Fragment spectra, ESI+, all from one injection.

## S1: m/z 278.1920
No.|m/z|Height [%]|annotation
1|91.0547|10|C7H7+
2|105.0728|21|
3|117.0697|4|C9H9+
4|129.0672|7|
5|155.0839|4|
6|159.1706|3|
7|179.0807|6|
8|190.0760|4|C15H10+•
9|191.0840|12|C15H11+
10|191.1161|2|
11|202.1034|3|
12|203.0862|9|
13|204.0894|3|
14|205.0960|1|
15|207.1252|2|
16|207.8812|1|
17|217.1047|3|
18|218.1106|2|
19|218.1399|3|
20|233.1311|31|C18H17+
21|276.0913|3|
22|278.1906|100|precursor
Assignment: Ion formula C20H24N+; adduct and structure open. A better scan would help confirm this. Retention time: 237 s.

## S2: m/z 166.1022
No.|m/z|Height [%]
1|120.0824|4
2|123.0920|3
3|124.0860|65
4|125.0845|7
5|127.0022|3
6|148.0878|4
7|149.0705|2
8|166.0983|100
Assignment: No confident match or formula. Retention time: 538 s.

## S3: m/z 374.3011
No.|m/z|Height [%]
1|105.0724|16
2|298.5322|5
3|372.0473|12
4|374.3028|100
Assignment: Ion formula probably C22H41NNaO2+. This ion alone may not settle the call. Retention time: 417 s.

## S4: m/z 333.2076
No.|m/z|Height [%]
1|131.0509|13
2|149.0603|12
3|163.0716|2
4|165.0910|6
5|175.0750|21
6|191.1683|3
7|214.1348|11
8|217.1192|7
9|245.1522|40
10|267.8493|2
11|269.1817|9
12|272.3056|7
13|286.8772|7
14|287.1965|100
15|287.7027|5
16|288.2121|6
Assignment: Ion formula probably C20H29O4+. This ion alone may not settle the call. Much of the strong signal is not assigned to this ion. Retention time: 356 s.

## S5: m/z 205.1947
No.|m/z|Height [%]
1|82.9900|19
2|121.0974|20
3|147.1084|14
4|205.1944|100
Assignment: Ion formula probably C15H25+. Retention time: 378 s.

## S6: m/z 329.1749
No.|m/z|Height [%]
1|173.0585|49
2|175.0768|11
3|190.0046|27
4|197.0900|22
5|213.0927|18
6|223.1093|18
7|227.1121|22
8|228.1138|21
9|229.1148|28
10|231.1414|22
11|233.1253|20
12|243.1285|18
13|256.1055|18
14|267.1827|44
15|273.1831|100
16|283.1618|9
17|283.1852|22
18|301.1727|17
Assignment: Ion formula probably C20H25O4+. Much of the strong signal is not assigned to this ion. Retention time: 276 s.

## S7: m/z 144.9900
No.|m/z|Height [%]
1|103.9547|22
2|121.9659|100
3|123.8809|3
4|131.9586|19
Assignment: Reads as inorganic or metal-containing ion. Retention time: 594 s.

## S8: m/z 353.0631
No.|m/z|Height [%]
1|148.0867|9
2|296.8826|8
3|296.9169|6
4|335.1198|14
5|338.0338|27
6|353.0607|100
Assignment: Ion formula probably C17H14NaO7+. Retention time: 237 s.

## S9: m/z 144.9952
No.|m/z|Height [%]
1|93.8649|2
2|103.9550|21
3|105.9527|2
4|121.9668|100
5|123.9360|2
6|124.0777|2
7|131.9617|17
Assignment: Reads as inorganic or metal-containing ion. Retention time: 588 s.

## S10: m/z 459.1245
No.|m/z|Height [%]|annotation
1|185.0768|12|C7H14NaO4+
2|297.0739|22|C15H14NaO5+
3|453.9931|10|
4|459.1291|100|precursor
Assignment: Ion formula probably C21H24NaO10+. Retention time: 185 s.
Structure candidates for C21H24O10 [M+Na]+, most likely first: Phloridzin, O=C(CCc1ccc(O)cc1)c1c(O)cc(O)cc1OC1OC(CO)C(O)C(O)C1O: 34% | something else: 66%

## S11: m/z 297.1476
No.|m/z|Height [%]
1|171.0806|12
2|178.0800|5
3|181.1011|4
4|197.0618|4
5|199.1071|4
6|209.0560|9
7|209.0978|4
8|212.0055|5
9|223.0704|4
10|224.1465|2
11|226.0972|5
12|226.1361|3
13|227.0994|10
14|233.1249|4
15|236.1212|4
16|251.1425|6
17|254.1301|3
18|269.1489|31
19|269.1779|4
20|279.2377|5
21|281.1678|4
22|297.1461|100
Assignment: Ion formula probably C19H21O3+. A better scan would help confirm this. Retention time: 317 s.

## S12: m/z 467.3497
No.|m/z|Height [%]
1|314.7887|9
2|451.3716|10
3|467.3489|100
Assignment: Ion formula probably C29H48NaO3+. This ion alone may not settle the call. Retention time: 393 s.

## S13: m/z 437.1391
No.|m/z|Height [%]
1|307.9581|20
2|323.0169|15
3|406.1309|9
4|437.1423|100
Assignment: Ion formula probably C19H26NaO10+. A better scan would help confirm this. Retention time: 132 s.

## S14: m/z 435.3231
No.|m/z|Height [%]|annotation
1|149.1309|16|
2|162.1360|4|
3|169.0995|19|
4|186.0680|16|C12H10O2+•
5|203.1868|17|
6|215.1782|21|C16H23+
7|217.1570|15|C15H21O+
8|267.2083|18|C20H27+
9|365.2490|7|C25H33O2+
10|393.3016|19|
11|435.3260|100|precursor
Assignment: Ion formula probably C30H43O2+. A better scan would help confirm this. Retention time: 336 s.

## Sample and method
Organism or sample type: Rosmarinus officinalis
Instrument: Maxis II qTOF
Material: stem
Setting: plant zone 2
Method: Maxis II qTOF
Study: Rosmarinus officinalis - Rosemary plant - 3D molecular cartography
Keywords: Rosmary, 3d molecular cartography
Repository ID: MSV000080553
